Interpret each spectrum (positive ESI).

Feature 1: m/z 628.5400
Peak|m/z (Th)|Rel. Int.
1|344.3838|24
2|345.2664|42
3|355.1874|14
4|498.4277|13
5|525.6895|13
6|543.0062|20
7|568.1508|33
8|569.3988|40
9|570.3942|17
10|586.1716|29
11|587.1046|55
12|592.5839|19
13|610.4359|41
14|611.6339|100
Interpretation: Likely inorganic or metal-containing ion. This scan alone may not settle the call. RT 86.8 min.

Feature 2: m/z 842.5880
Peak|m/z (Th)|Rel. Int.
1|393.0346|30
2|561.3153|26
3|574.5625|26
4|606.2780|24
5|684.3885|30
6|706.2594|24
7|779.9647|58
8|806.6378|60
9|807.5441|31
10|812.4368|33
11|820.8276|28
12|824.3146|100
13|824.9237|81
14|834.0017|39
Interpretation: Tentative composition C50H76N5O6+. This ion alone may not settle the call. RT 87.6 min.

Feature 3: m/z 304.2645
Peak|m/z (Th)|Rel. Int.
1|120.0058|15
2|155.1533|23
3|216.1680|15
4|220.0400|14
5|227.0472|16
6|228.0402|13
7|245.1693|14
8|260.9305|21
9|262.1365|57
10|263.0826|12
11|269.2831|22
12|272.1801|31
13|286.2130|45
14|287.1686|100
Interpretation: Tentative composition C18H35NNaO+. This ion alone may not settle the call. RT 89.5 min.

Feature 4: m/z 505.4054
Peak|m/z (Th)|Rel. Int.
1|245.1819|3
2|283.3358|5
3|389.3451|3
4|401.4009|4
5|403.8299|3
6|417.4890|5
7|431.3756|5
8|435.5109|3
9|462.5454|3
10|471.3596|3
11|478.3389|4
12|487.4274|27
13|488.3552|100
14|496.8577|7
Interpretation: Tentative composition C30H53N2O4+. This scan alone may not settle the call. Much of the strong signal is not assigned to this ion. RT 86.6 min.

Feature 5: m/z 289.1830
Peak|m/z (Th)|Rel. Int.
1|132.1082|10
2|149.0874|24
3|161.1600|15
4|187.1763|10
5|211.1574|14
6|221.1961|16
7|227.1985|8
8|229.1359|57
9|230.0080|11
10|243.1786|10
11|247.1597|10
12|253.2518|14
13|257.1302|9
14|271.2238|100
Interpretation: Tentative composition C18H25O3+. This scan alone may not settle the call. Much of the strong signal is not assigned to this ion. RT 86.7 min.

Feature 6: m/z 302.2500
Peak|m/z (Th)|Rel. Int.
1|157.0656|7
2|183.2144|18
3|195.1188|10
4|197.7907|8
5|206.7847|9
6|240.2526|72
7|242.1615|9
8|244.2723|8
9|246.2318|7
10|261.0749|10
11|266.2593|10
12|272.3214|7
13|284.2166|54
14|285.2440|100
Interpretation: Tentative composition C18H33NNaO+. This ion alone may not settle the call. RT 87.9 min.
Peak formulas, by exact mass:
- 183.2144 C13H27+ (loss of C5H6NNaO)

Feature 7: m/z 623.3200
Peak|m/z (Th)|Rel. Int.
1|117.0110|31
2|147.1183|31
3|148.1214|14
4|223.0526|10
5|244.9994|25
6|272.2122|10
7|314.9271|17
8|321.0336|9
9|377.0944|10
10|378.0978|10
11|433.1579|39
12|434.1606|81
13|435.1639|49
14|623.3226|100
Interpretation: Tentative composition C33H51O7P2+. What was isolated is the M+2 isotope of that ion. RT 87.6 min.

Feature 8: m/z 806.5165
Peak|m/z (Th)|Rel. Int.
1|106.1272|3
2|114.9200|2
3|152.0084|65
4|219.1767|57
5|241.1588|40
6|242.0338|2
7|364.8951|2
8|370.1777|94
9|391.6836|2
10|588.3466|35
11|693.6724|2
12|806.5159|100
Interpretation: Tentatively CC(C)Cc1cc(Cn2c(=O)n(Cc3cc(CC(C)C)c(O)c(C(C)(C)C)c3)c(=O)n(Cc3cc(CC(C)C)c(O)c(C(C)(C)C)c3)c2=O)cc(C(C)(C)C)c1O or a related isomer (C48H69N3O6, [M+Na]+). Likely class: Benzene and substituted derivatives. RT 89.5 min.
Peak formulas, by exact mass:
- 152.0084 C3H3N3NaO3+
- 806.5159 C48H69N3NaO6+ precursor
Ranked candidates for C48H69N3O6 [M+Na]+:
- Irganox 3114, CC(C)(C)c1cc(Cn2c(=O)n(Cc3cc(C(C)(C)C)c(O)c(C(C)(C)C)c3)c(=O)n(Cc3cc(C(C)(C)C)c(O)c(C(C)(C)C)c3)c2=O)cc(C(C)(C)C)c1O (0.30)
- CC(C)Cc1cc(Cn2c(=O)n(Cc3cc(CC(C)C)c(O)c(C(C)(C)C)c3)c(=O)n(Cc3cc(CC(C)C)c(O)c(C(C)(C)C)c3)c2=O)cc(C(C)(C)C)c1O (0.03)
- none of these (0.67)

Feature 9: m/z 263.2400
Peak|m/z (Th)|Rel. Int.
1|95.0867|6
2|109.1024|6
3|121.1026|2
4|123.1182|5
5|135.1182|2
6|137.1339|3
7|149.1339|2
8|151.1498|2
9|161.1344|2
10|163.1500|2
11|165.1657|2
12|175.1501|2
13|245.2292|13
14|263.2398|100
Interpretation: Ion C18H31O+, likely [M+H-H2O]+ of C18H32O2; structure open. Likely class: Fatty Acyls. RT 83.7 min.
Peak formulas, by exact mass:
- 95.0867 C7H11+ (loss of C11H20O)
- 109.1024 C8H13+ (loss of C10H18O)
- 121.1026 C9H13+ (loss of C9H18O)
- 123.1182 C9H15+ (loss of C9H16O)
- 135.1182 C10H15+ (loss of C8H16O)
- 137.1339 C10H17+ (loss of C8H14O)
- 149.1339 C11H17+ (loss of C7H14O)
- 151.1498 C11H19+ (loss of C7H12O)
- 161.1344 C12H17+ (loss of C6H14O)
- 163.1500 C12H19+ (loss of C6H12O)
- 165.1657 C12H21+ (loss of C6H10O)
- 175.1501 C13H19+ (loss of C5H12O)
- 245.2292 C18H29+ (loss of H2O)
- 263.2398 C18H31O+ precursor

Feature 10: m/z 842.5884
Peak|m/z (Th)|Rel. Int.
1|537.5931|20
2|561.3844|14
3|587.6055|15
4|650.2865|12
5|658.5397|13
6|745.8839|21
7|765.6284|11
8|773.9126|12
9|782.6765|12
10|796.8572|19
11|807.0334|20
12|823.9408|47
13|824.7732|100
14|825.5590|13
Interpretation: Tentative composition C50H76N5O6+. This ion alone may not settle the call. Much of the strong signal is not assigned to this ion. RT 83.3 min.

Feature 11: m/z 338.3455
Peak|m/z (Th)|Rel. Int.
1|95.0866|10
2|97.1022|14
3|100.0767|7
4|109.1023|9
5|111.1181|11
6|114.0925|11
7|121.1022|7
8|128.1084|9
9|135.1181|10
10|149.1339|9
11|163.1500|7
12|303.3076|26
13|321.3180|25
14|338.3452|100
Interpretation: Tentative composition C22H44NO+. RT 84.1 min.
Peak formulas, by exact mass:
- 95.0866 C7H11+
- 97.1022 C7H13+
- 100.0767 C5H10NO+
- 109.1023 C8H13+
- 111.1181 C8H15+
- 114.0925 C6H12NO+
- 121.1022 C9H13+
- 128.1084 C7H14NO+
- 135.1181 C10H15+
- 149.1339 C11H17+ (loss of C11H27NO)
- 163.1500 C12H19+ (loss of C10H25NO)
- 303.3076 C22H39+ (loss of H2O + NH3)
- 321.3180 C22H41O+ (loss of NH3)
- 338.3452 C22H44NO+ precursor

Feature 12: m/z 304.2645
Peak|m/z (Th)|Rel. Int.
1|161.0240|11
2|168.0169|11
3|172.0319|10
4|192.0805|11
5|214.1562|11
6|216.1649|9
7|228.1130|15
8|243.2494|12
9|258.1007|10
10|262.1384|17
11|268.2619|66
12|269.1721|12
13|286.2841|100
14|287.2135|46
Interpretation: Ion formula C18H35NNaO+; adduct and structure open. This ion alone may not settle the call. RT 86.2 min.

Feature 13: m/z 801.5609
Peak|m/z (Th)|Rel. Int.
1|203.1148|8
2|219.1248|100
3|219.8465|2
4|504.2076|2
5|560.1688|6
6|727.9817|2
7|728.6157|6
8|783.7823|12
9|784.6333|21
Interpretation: Tentative composition C48H73N4O6+. This ion alone may not settle the call. RT 88.5 min.
Peak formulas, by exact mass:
- 203.1148 C7H15N4O3+

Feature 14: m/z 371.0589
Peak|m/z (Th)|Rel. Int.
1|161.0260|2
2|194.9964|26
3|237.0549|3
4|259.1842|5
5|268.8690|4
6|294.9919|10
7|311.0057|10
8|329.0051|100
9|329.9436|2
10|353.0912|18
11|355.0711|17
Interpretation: Likely metal adduct ion. This scan alone may not settle the call. RT 83.5 min.

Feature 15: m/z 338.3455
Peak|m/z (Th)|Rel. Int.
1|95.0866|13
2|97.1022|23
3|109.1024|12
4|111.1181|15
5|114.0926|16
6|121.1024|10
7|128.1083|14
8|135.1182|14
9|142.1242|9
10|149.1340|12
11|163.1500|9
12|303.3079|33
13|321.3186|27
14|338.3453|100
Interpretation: Tentatively the lipid FA 22:1 amide (C22H43NO, [M+H]+). RT 89.5 min.
Peak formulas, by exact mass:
- 95.0866 C7H11+
- 97.1022 C7H13+
- 109.1024 C8H13+
- 111.1181 C8H15+
- 114.0926 C6H12NO+
- 121.1024 C9H13+
- 128.1083 C7H14NO+
- 135.1182 C10H15+
- 142.1242 C8H16NO+ (loss of C14H28)
- 149.1340 C11H17+ (loss of C11H27NO)
- 163.1500 C12H19+ (loss of C10H25NO)
- 303.3079 C22H39+ (loss of H2O + NH3)
- 321.3186 C22H41O+ (loss of NH3)
- 338.3453 C22H44NO+ precursor

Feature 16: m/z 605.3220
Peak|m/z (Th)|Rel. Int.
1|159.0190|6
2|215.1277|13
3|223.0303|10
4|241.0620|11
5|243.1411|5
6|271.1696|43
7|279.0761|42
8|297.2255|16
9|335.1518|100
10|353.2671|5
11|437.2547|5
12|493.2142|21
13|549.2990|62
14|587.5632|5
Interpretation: Ion formula C33H51O6P2+; adduct and structure open. This scan alone may not settle the call. RT 88.1 min.

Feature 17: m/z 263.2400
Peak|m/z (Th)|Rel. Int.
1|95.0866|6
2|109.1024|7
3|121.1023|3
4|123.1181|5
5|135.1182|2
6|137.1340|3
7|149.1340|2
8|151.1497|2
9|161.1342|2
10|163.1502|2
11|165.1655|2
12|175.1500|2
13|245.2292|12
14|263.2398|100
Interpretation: Ion C18H31O+, likely [M+H-H2O]+ of C18H32O2; structure open. Likely class: Fatty Acyls. RT 89.1 min.
Peak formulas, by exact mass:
- 95.0866 C7H11+ (loss of C11H20O)
- 109.1024 C8H13+ (loss of C10H18O)
- 121.1023 C9H13+ (loss of C9H18O)
- 123.1181 C9H15+ (loss of C9H16O)
- 135.1182 C10H15+ (loss of C8H16O)
- 137.1340 C10H17+ (loss of C8H14O)
- 149.1340 C11H17+ (loss of C7H14O)
- 151.1497 C11H19+ (loss of C7H12O)
- 161.1342 C12H17+ (loss of C6H14O)
- 163.1502 C12H19+ (loss of C6H12O)
- 165.1655 C12H21+ (loss of C6H10O)
- 175.1500 C13H19+ (loss of C5H12O)
- 245.2292 C18H29+ (loss of H2O)
- 263.2398 C18H31O+ precursor

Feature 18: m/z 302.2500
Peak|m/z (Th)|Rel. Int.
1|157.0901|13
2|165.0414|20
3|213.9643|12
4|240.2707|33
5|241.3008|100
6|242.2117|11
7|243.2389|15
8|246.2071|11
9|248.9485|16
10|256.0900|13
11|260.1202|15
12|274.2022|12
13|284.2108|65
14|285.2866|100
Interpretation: Tentative composition C18H33NNaO+. This ion alone may not settle the call. Much of the strong signal is not assigned to this ion. RT 89.0 min.

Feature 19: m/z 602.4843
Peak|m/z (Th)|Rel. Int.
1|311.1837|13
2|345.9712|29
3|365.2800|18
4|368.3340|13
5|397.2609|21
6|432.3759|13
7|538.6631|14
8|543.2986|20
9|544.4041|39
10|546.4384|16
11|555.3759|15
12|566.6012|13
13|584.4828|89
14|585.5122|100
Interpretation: Tentative composition C37H64NO5+. This scan alone may not settle the call. Much of the strong signal is not assigned to this ion. RT 84.5 min.

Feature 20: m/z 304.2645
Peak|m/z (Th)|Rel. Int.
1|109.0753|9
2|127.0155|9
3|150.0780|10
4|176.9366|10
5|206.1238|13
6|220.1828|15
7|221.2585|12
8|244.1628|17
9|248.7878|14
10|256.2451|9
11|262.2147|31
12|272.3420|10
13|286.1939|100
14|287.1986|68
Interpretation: Tentative composition C18H35NNaO+. This ion alone may not settle the call. RT 88.4 min.

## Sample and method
Organism: Mus musculus
Mass spectrometer: LTQ Orbitrap Velos
Preparation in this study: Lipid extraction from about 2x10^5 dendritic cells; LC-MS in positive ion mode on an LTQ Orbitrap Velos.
Study design: Lipidomics of mouse dendritic cells infected with wild-type West Nile virus (NY strain), compared with mock-inoculated and untreated cells. Cells were sampled over a time course from 0 to 24 hours with two biological replicates per condition.
Method: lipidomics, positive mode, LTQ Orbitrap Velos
Time: 0 h
Material: dendritic cells
Treatment: untreated
Study: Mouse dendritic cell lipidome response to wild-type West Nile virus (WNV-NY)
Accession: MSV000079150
